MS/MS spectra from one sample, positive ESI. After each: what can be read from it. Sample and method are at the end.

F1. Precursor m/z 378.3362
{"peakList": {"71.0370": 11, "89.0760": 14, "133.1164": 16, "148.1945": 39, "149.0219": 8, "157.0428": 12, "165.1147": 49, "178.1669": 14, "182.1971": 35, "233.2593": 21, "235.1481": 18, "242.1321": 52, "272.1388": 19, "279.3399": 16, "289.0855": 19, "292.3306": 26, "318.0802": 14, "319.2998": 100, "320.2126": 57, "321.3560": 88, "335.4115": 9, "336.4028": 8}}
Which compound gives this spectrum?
The ion is C22H45NNaO2+. Another ion of the same compound would help confirm this. Much of the strong signal is not assigned to this ion. tR 1993 s.

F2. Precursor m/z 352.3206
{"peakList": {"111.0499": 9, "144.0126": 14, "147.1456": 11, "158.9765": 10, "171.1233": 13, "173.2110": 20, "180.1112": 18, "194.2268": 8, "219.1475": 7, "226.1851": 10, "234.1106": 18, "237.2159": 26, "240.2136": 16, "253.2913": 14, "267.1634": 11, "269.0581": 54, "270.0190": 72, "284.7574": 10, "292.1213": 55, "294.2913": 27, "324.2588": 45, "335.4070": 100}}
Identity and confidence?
Best ion formula, uncertain: C20H43NNaO2+. Another ion of the same compound would help confirm this. Much of the strong signal is not assigned to this ion. tR 1993 s.

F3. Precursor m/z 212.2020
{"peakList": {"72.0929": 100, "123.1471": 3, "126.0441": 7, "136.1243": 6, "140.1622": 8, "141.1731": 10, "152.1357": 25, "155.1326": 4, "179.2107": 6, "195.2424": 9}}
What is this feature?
The ion is C13H26NO+. This scan alone may not settle the call. tR 1995 s.

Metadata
Species: Homo sapiens
MS platform: LTQ Orbitrap Velos
Sample metadata: material: cells; strain: HEK293T; treatment: viral protein NSP6 plasmid; time: 48 h
Dataset: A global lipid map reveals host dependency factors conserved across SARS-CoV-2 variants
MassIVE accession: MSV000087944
